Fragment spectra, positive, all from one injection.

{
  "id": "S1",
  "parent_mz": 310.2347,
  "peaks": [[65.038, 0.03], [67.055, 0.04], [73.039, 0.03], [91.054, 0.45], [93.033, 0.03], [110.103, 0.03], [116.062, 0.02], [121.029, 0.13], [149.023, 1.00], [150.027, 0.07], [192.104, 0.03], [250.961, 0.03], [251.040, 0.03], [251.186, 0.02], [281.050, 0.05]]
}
Ion formula C16H33NNaO3+; adduct and structure open. Another ion of the same compound would help confirm this. Eluted at 30.1 min. Energy setting: 15.

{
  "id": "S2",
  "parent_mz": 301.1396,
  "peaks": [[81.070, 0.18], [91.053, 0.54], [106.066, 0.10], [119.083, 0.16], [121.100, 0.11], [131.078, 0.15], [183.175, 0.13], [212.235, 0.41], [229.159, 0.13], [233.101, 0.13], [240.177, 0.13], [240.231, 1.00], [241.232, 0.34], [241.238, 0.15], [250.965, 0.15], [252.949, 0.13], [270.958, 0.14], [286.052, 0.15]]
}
By mass alone: 81.070 C6H9+. Eluted at 30.1 min. Energy setting: 15.

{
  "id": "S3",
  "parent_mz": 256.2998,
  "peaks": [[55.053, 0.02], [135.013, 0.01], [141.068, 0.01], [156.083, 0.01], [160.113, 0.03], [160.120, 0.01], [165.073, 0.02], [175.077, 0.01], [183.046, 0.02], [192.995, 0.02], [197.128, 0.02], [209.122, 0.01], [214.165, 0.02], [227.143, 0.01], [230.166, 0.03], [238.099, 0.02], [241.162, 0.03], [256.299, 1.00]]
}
By mass alone: 55.053 C4H7+. Eluted at 30.1 min. Energy setting: 15.

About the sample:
Acquired on: Waters SYNAPT G2-S
